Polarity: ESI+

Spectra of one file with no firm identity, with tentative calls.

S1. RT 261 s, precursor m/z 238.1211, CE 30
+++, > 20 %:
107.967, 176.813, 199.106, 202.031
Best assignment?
Best ion formula, uncertain: C11H21KNO2+. Another ion of the same compound would help confirm this. Some main peaks are unassigned, so the spectrum may be mixed.

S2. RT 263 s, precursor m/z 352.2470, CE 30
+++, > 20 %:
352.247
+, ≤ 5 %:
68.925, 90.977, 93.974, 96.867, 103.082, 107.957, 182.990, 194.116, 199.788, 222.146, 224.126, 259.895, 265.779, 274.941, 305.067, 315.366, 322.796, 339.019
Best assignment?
Best ion formula, uncertain: C18H35NNaO4+. Another ion of the same compound would help confirm this.

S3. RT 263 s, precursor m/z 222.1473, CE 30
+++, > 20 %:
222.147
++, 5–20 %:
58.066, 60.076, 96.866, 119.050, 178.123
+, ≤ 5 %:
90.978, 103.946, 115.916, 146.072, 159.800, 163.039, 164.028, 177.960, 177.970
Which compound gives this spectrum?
Composition C11H21NNaO2+; not identified further. Another ion of the same compound would help confirm this.

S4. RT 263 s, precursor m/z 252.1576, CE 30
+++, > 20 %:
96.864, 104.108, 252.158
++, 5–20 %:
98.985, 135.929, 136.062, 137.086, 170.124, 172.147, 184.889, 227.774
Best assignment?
Composition C12H23NNaO3+; not identified further. Another ion of the same compound would help confirm this.

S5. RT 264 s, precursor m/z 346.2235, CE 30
+++, > 20 %:
87.045 [C4H7O2+], 91.055 [C7H7+]
++, 5–20 %:
89.061 [C4H9O2+], 131.071 [C6H11O3+], 151.097 [C6H15O4+]
+, ≤ 5 %:
133.087
Identity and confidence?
Tentatively OCCOCCOCCOCCOCCOCc1ccccc1 (C17H28O6, [M+NH4]+).
Possible structures for C17H28O6 [M+NH4]+ (probability): OCCOCCOCCOCCOCCOCc1ccccc1 0.68 | not listed 0.32

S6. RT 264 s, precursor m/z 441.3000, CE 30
+++, > 20 %:
67.055 [C5H7+], 95.050 [C6H7O+], 107.086 [C8H11+], 123.045 [C7H7O2+], 131.086 [C10H11+], 133.102 [C10H13+], 145.101 [C11H13+], 157.101 [C12H13+], 159.117 [C12H15+], 251.180, 253.196 [C19H25+], 269.190, 271.206 [C19H27O+], 405.279, 423.290
++, 5–20 %:
81.111, 95.086 [C7H11+], 96.862, 96.867, 105.071 [C8H9+], 109.102 [C8H13+], 119.087 [C9H11+], 121.101 [C9H13+], 135.116, 143.086 [C11H11+], 155.085, 167.086 [C13H11+], 173.133 [C13H17+], 183.117 [C14H15+], 185.132, 195.116, 197.132, 199.148 [C15H19+], 209.132, 211.148, 337.934
Best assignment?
C28H41O4+; most likely C28H40O4 as [M+H]+. No structure assigned. Class: Steroids and steroid derivatives.
Possible structures (probability): CC1=C(CO)C(=O)OC(C(C)C2CCC3C4CC=C5CCCC(=O)C5(C)C4CCC23C)C1 as [M+H]+ (in silico) 0.08 | Sominone, CC1=C(CO)C(=O)OC(C(C)C2CCC3C4CC=C5CC(O)CC(O)C5(C)C4CCC23C)C1 as [M+H-H2O]+ 0.07 | not listed 0.85

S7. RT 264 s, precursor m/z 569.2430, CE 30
+++, > 20 %:
67.055 [C5H7+], 95.050 [C6H7O+], 281.154
++, 5–20 %:
65.039 [C5H5+], 107.086 [C8H11+], 145.101 [C11H13+], 147.117 [C11H15+], 159.117 [C12H15+], 235.148, 253.158, 263.143, 299.164, 317.175, 379.121, 397.132
+, ≤ 5 %:
95.086, 109.102 [C8H13+], 125.060 [C7H9O2+], 143.086, 153.055, 175.112, 211.148
What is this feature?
Best ion formula, uncertain: C28H41O10S+.

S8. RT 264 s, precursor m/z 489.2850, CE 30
+++, > 20 %:
67.055 [C5H7+], 95.050 [C6H7O+], 281.154, 299.164
++, 5–20 %:
65.039 [C5H5+], 96.864, 107.086 [C8H11+], 109.102 [C8H13+], 123.117 [C9H15+], 143.086 [C11H11+], 145.101 [C11H13+], 147.117 [C11H15+], 175.112 [C12H15O+], 197.133 [C15H17+], 211.148, 227.143 [C16H19O+], 229.158, 239.143 [C17H19O+], 253.158, 283.170 [C19H23O2+], 317.174
+, ≤ 5 %:
81.071, 95.086 [C7H11+], 125.060 [C7H9O2+], 131.086, 157.102 [C12H13+], 159.117 [C12H15+], 161.096 [C11H13O+], 183.117, 199.149, 205.086, 225.128, 235.149 [C18H19+], 263.144 [C19H19O+], 265.160, 269.189
Annotation?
[M+H]+ of C28H40O7; a weak lead is CC1=C(CO)C(=O)OC(C(C)C2CCC3C4CC5OC56C(O)CCC(=O)C6(CO)C4CCC23C)C1 or something close to it. Class: Steroids and steroid derivatives.
Possible structures for C28H40O7 [M+H]+ (probability): Viscosalactone B, CC1=C(CO)C(=O)OC(C(C)C2CCC3C4CC5OC56C(O)C(O)CC(=O)C6(C)C4CCC23C)C1 0.11 | CC1=C(CO)C(=O)OC(C(C)C2CCC3(O)C4CC5OC56CC(O)CC(=O)C6(C)C4CCC23C)C1 0.05 | CC1=C(CO)C(=O)OC(C(C)C2CCC3C4CC5OC56C(O)CCC(=O)C6(CO)C4CCC23C)C1 0.04 | not listed 0.80
